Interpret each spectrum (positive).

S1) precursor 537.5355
strong (above 50% of base peak): [282.2785 [C18H36NO+]]
medium (10-50%): [281.2950 [C18H37N2+]; 283.2823; 299.3053 [C18H39N2O+]]
weak (below 10%): [300.3087; 537.5356 [C34H69N2O2+ (precursor)]]
ID: [M+H]+ of C34H68N2O2; a weak lead is N-[2-(hexadecanoylamino)ethyl]hexadecanamide, CCCCCCCCCCCCCCCC(=O)NCCNC(=O)CCCCCCCCCCCCCCC or something close to it. Class: Fatty Acyls. Estimated probability 0.68. Eluted at 331 s.
Ranked candidates for C34H68N2O2 [M+H]+: N-[2-(hexadecanoylamino)ethyl]hexadecanamide, CCCCCCCCCCCCCCCC(=O)NCCNC(=O)CCCCCCCCCCCCCCC, p=68% | other, p=32%

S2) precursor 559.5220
strong (above 50% of base peak): [559.5184 [C34H68N2NaO2+ (precursor)]]
medium (10-50%): [57.0705 [C4H9+]; 71.0860 [C5H11+]; 81.0701 [C6H9+]; 89.0599; 95.0494 [C6H7O+]; 95.0856 [C7H11+]; 99.0442 [C5H7O2+]; 109.1016 [C8H13+]; 124.0872]
weak (below 10%): [59.0498 [C3H7O+]; 67.0547 [C5H7+]; 69.0704 [C5H9+]; 83.0858 [C6H11+]; 85.1016 [C6H13+]; 93.0700 [C7H9+]; 97.1014 [C7H13+]; 133.0865]
ID: Tentative composition C34H68N2NaO2+. Another ion of the same compound would help confirm this. Estimated probability 0.59. Eluted at 332 s.

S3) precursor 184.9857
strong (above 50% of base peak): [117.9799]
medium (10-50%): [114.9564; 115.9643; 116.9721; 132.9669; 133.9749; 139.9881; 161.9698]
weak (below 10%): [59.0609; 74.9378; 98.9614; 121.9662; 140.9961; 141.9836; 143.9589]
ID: Reads as inorganic or metal-containing ion. Estimated probability 0.80. Eluted at 333 s.

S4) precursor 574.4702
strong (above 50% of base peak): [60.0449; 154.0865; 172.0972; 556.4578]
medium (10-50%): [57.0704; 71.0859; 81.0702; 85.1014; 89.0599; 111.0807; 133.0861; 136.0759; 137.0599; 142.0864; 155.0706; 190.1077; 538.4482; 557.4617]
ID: Losses from the precursor: H2O to 556.4578, 2 H2O to 538.4482. Candidate ion formulas, none certain: C32H64NO7+ 0.88. The first would be C32H63NO7 as [M+H]+. Assuming C32H64NO7+: fragments: 556.4578 C32H62NO6+, 538.4482 C32H60NO5+, 190.1077 C8H16NO4+, 172.0972 C8H14NO3+, 155.0706 C8H11O3+, 154.0865 C8H12NO2+, 142.0864 C7H12NO2+, 137.0599 C8H9O2+, 136.0759 C8H10NO+, 111.0807 C7H11O+, 85.1014 C6H13+, 81.0702 C6H9+, 71.0859 C5H11+, 60.0449 C2H6NO+, 57.0704 C4H9+. Eluted at 333 s.

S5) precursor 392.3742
strong (above 50% of base peak): [89.0599; 151.0967 [C6H15O4+]]
medium (10-50%): [57.0704 [C4H9+]; 71.0859 [C5H11+]; 85.1014 [C6H13+]; 133.0860; 149.0235; 375.3470 [C22H47O4+ loss of NH3]]
weak (below 10%): [81.0702 [C6H9+]; 83.0858 [C6H11+]; 97.1013 [C7H13+]; 107.0705 [C4H11O3+]]
ID: [M+NH4]+ of C22H46O4; a weak lead is 2-[2-(2-hexadecoxyethoxy)ethoxy]ethanol, CCCCCCCCCCCCCCCCOCCOCCOCCO or something close to it. Class: Organooxygen compounds. Estimated probability 0.53. Eluted at 333 s.
Ranked candidates for C22H46O4 [M+NH4]+: 2-[2-(2-hexadecoxyethoxy)ethoxy]ethanol, CCCCCCCCCCCCCCCCOCCOCCOCCO, p=53% | other, p=47%

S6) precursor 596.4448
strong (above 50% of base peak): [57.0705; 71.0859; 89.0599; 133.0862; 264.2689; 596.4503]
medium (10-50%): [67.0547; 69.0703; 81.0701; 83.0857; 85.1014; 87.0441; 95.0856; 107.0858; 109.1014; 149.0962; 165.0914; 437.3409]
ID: Fragments with one fitting formula: 109.1014 C8H13+, 107.0858 C8H11+, 95.0856 C7H11+, 89.0599 C4H9O2+, 87.0441 C4H7O2+, 85.1014 C6H13+, 83.0857 C6H11+, 81.0701 C6H9+, 71.0859 C5H11+, 69.0703 C5H9+, 67.0547 C5H7+, 57.0705 C4H9+. Possible markers: 89.0599 (polyethylene glycol unit). Eluted at 333 s.

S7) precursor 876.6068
strong (above 50% of base peak): [262.2530 [C18H32N+]]
medium (10-50%): [250.2531 [C17H32N+]; 263.2567; 516.4781 [C34H62NO2+]; 534.4887 [C34H64NO3+]]
weak (below 10%): [59.0497 [C3H7O+]; 81.0701 [C6H9+]; 95.0857 [C7H11+]; 272.2588 [C16H34NO2+]; 280.2631 [C18H34NO+]; 517.4808; 535.4913]
ID: Tentatively the lipid Hex2Cer 34:2;O3 (C46H85NO14, [M+H]+). Estimated probability 0.79. Eluted at 334 s.

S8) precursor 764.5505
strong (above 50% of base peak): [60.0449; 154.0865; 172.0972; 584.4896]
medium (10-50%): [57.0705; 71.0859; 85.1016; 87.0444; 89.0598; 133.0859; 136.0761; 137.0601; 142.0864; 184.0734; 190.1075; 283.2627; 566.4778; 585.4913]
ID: Losses from the precursor: C6H12O6 to 584.4896. Fragments with one fitting formula: 89.0598 C4H9O2+, 87.0444 C4H7O2+, 85.1016 C6H13+, 71.0859 C5H11+, 60.0449 C2H6NO+, 57.0705 C4H9+. Possible markers: 89.0598 (polyethylene glycol unit). Eluted at 334 s.

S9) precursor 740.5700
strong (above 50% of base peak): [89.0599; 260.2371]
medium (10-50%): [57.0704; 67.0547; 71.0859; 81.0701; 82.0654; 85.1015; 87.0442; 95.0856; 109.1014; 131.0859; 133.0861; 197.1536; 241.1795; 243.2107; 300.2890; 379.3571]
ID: Fragments with one fitting formula: 131.0859 C10H11+, 109.1014 C8H13+, 95.0856 C7H11+, 89.0599 C4H9O2+, 87.0442 C4H7O2+, 85.1015 C6H13+, 82.0654 C5H8N+, 81.0701 C6H9+, 71.0859 C5H11+, 67.0547 C5H7+, 57.0704 C4H9+. Possible markers: 89.0599 (polyethylene glycol unit). Candidate ion formulas, none certain: C42H78NO9+ 0.33. Eluted at 335 s.

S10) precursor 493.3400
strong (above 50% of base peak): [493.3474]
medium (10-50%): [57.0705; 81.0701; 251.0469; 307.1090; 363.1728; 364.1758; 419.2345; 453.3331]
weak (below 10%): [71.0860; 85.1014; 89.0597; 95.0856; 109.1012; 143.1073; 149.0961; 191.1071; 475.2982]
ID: Fragments with one fitting formula: 109.1012 C8H13+, 95.0856 C7H11+, 89.0597 C4H9O2+, 85.1014 C6H13+, 81.0701 C6H9+, 71.0860 C5H11+, 57.0705 C4H9+. Eluted at 335 s.

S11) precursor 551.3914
strong (above 50% of base peak): [551.3918 [C30H56NaO7+ (precursor)]]
medium (10-50%): [211.0944 [C9H16NaO4+]]
weak (below 10%): [57.0705 [C4H9+]; 60.0449; 67.0546 [C5H7+]; 69.0702 [C5H9+]; 71.0859 [C5H11+]; 81.0701 [C6H9+]; 83.0857 [C6H11+]; 85.1014 [C6H13+]; 89.0600; 93.0701 [C7H9+]; 95.0857 [C7H11+]; 97.1014 [C7H13+]; 109.1014 [C8H13+]; 111.1172 [C8H15+]; 267.1213; 341.3058 [C21H41O3+]]
ID: Tentative composition C30H56NaO7+. Eluted at 335 s.

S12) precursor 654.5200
strong (above 50% of base peak): [311.2941 [C20H39O2+]]
medium (10-50%): [89.0599; 312.2977]
weak (below 10%): [57.0704 [C4H9+]; 71.0859 [C5H11+]; 133.0860]
ID: [M+NH4]+ of C34H68O10; probably CCCCCCCCCCCCCCCCCC(=O)OCCOCCOCCOCCOCCOCCOCCOCCO or a near isomer. Class: Fatty Acyls. Estimated probability 0.72. Eluted at 336 s.
Ranked candidates for C34H68O10 [M+NH4]+: CCCCCCCCCCCCCCCCCC(=O)OCCOCCOCCOCCOCCOCCOCCOCCO, p=72% | other, p=28%

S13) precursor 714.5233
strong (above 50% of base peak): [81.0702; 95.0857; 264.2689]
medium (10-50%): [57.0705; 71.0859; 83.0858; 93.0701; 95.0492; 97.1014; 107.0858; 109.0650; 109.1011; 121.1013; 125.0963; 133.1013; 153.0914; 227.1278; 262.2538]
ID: Fragments with one fitting formula: 133.1013 C10H13+, 121.1013 C9H13+, 109.1011 C8H13+, 107.0858 C8H11+, 97.1014 C7H13+, 95.0857 C7H11+, 93.0701 C7H9+, 83.0858 C6H11+, 81.0702 C6H9+, 71.0859 C5H11+, 57.0705 C4H9+. Eluted at 336 s.

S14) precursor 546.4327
strong (above 50% of base peak): [125.0962 [C8H13O+]; 227.1282 [C12H19O4+]; 245.1385 [C12H21O5+]]
medium (10-50%): [57.0704 [C4H9+]; 71.0859 [C5H11+]; 81.0701 [C6H9+]; 83.0857 [C6H11+]; 85.1014 [C6H13+]; 95.0857 [C7H11+]; 97.1013 [C7H13+]; 189.1123 [C9H17O4+]; 228.1314; 341.3055 [C21H41O3+]; 342.3090; 511.3993 [C30H55O6+ loss of H2O + NH3]; 512.4030]
weak (below 10%): [107.0857 [C8H11+]; 171.1017 [C9H15O3+]]
ID: Tentative composition C30H60NO7+. A better scan would help confirm this. Estimated probability 0.67. Eluted at 336 s.

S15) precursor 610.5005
strong (above 50% of base peak): [311.2941 [C20H39O2+]]
medium (10-50%): [57.0705 [C4H9+]; 71.0859 [C5H11+]; 81.0701 [C6H9+]; 89.0600; 95.0857 [C7H11+]; 109.1014 [C8H13+]; 133.0861; 151.0757 [C9H11O2+]; 312.2973]
weak (below 10%): [67.0547 [C5H7+]; 69.0703 [C5H9+]; 83.0857 [C6H11+]; 93.0702 [C7H9+]; 97.1013 [C7H13+]; 119.0856 [C9H11+]; 277.2145; 279.2311 [C18H31O2+]]
ID: C36H68NO6+; most likely C36H64O6 as [M+NH4]+. No structure assigned. A better scan would help confirm this. Estimated probability 0.87. Eluted at 337 s.

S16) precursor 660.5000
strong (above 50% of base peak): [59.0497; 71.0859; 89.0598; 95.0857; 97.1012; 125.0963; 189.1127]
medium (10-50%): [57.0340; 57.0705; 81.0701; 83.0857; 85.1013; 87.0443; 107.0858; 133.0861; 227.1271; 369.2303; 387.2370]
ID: Fragments with one fitting formula: 107.0858 C8H11+, 97.1012 C7H13+, 95.0857 C7H11+, 89.0598 C4H9O2+, 87.0443 C4H7O2+, 85.1013 C6H13+, 83.0857 C6H11+, 81.0701 C6H9+, 71.0859 C5H11+, 59.0497 C3H7O+, 57.0705 C4H9+, 57.0340 C3H5O+. Possible markers: 89.0598 (polyethylene glycol unit). Candidate ion formulas, none certain: C36H70NO9+ 0.10. Eluted at 338 s.

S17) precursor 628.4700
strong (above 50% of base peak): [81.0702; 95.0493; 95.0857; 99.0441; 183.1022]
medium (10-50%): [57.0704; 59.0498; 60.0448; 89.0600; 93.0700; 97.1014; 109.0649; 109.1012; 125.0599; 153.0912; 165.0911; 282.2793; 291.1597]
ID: Fragments with one fitting formula: 109.1012 C8H13+, 97.1014 C7H13+, 95.0857 C7H11+, 93.0700 C7H9+, 89.0600 C4H9O2+, 81.0702 C6H9+, 60.0448 C2H6NO+, 59.0498 C3H7O+, 57.0704 C4H9+. Possible markers: 89.0600 (polyethylene glycol unit). Candidate ion formulas, none certain: C35H67NO6P+ 0.44. Eluted at 338 s.

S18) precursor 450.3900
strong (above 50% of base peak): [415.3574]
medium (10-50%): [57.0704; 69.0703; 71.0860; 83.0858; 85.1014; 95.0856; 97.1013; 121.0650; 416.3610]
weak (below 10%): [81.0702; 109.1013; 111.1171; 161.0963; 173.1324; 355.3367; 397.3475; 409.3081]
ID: Fragments with one fitting formula: 173.1324 C13H17+, 111.1171 C8H15+, 109.1013 C8H13+, 97.1013 C7H13+, 95.0856 C7H11+, 85.1014 C6H13+, 83.0858 C6H11+, 81.0702 C6H9+, 71.0860 C5H11+, 69.0703 C5H9+, 57.0704 C4H9+. Eluted at 339 s.

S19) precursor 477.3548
strong (above 50% of base peak): [477.3550 [C27H50NaO5+ (precursor)]]
medium (10-50%): [89.0599; 415.3569 [C26H48NaO2+ loss of CH2O3]]
weak (below 10%): [57.0705 [C4H9+]; 69.0701 [C5H9+]; 71.0858 [C5H11+]; 81.0700 [C6H9+]; 83.0857 [C6H11+]; 85.1014 [C6H13+]; 95.0856 [C7H11+]; 97.1013 [C7H13+]; 105.0701 [C8H9+]; 109.1013 [C8H13+]; 121.1012 [C9H13+]; 123.1168 [C9H15+]; 133.0863; 143.1073 [C8H15O2+]; 311.2942 [C20H39O2+]]
ID: C27H50NaO5+; most likely C27H50O5 as [M+Na]+. No structure assigned. A better scan would help confirm this. Estimated probability 0.70. Eluted at 339 s.

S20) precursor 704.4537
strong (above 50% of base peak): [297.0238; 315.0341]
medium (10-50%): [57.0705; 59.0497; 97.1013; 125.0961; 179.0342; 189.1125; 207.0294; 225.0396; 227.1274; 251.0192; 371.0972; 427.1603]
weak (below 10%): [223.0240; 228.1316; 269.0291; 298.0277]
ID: Fragments with one fitting formula: 97.1013 C7H13+, 59.0497 C3H7O+, 57.0705 C4H9+. Candidate ion formulas, none certain: C36H67NO10P+ 0.13. Eluted at 339 s.

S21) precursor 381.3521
strong (above 50% of base peak): [81.0702 [C6H9+]; 145.1013 [C11H13+]; 159.1171 [C12H15+]; 381.3536 [C28H45+ (precursor)]]
medium (10-50%): [57.0704 [C4H9+]; 69.0703 [C5H9+]; 71.0860 [C5H11+]; 83.0858 [C6H11+]; 87.0442; 95.0857 [C7H11+]; 97.1013 [C7H13+]; 105.0701 [C8H9+]; 107.0857 [C8H11+]; 109.1013 [C8H13+]; 131.0857 [C10H11+]; 133.1013 [C10H13+]; 147.1170 [C11H15+]; 173.1329 [C13H17+]]
ID: C28H45+; most likely C28H48O2 as [M+H-2H2O]+. No structure assigned. Class: Steroids and steroid derivatives. Estimated probability 0.83. Eluted at 340 s.
Ranked candidates for C28H48O2 [M+H-2H2O]+: CC(C)C(C)CCC(C)C1CCC2C3C(O)C=C4CC(O)CCC4(C)C3CCC12C, p=10% | other, p=90%

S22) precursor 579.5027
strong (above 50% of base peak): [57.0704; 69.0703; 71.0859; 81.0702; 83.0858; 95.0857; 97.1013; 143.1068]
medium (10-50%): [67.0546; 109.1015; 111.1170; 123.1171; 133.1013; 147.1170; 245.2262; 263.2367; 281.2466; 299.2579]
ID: Fragments with one fitting formula: 147.1170 C11H15+, 133.1013 C10H13+, 123.1171 C9H15+, 111.1170 C8H15+, 109.1015 C8H13+, 97.1013 C7H13+, 95.0857 C7H11+, 83.0858 C6H11+, 81.0702 C6H9+, 71.0859 C5H11+, 69.0703 C5H9+, 67.0546 C5H7+, 57.0704 C4H9+. Eluted at 340 s.

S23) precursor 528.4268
strong (above 50% of base peak): [81.0702 [C6H9+]; 83.0494 [C5H7O+]; 209.1176 [C12H17O3+]]
medium (10-50%): [55.0548 [C4H7+]; 57.0705 [C4H9+]; 71.0860 [C5H11+]; 89.0599; 93.0700 [C7H9+]; 99.0442 [C5H7O2+]; 101.0599 [C5H9O2+]; 127.0756 [C7H11O2+]; 129.0549 [C6H9O3+]; 133.0861; 149.0963 [C10H13O+]; 163.1120 [C11H15O+]; 167.1071 [C10H15O2+]; 191.1068 [C12H15O2+]; 227.1283 [C12H19O4+]]
ID: C30H58NO6+; most likely C30H54O6 as [M+NH4]+. No structure assigned. Estimated probability 0.82. Eluted at 341 s.

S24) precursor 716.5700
strong (above 50% of base peak): [59.0497 [C3H7O+]; 264.2687 [C18H34N+]]
medium (10-50%): [57.0341 [C3H5O+]; 81.0701 [C6H9+]; 87.0442 [C4H7O2+]; 95.0855 [C7H11+]; 117.0909 [C6H13O2+]; 175.1337 [C9H19O3+]; 252.2683 [C17H34N+]; 265.2720]
weak (below 10%): [89.0598; 97.0650 [C6H9O+]; 109.1014 [C8H13+]; 115.0754 [C6H11O2+]; 282.2791 [C18H36NO+]; 518.4948 [C34H64NO2+]; 536.5029 [C34H66NO3+]; 554.4772 [C33H64NO5+]]
ID: Tentative composition C40H78NO9+. Estimated probability 0.58. Eluted at 341 s.

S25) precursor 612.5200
strong (above 50% of base peak): [81.0701 [C6H9+]; 183.1382 [C11H19O2+]; 279.2317 [C18H31O2+]]
medium (10-50%): [57.0704 [C4H9+]; 67.0547 [C5H7+]; 69.0703 [C5H9+]; 83.0858 [C6H11+]; 93.0700 [C7H9+]; 95.0856 [C7H11+]; 97.1014 [C7H13+]; 107.0856 [C8H11+]; 109.0650 [C7H9O+]; 109.1013 [C8H13+]; 121.1012 [C9H13+]; 135.1170 [C10H15+]; 153.0913 [C9H13O2+]; 280.2353; 297.2420 [C18H33O3+]]
ID: Tentative composition C36H70NO6+. Estimated probability 0.56. Eluted at 342 s.

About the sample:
Source: Homo sapiens
Instrument: Q Exactive
Material: feces
Extract: ethanol-water (9:1)
Method: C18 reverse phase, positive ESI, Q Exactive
Time: day 4
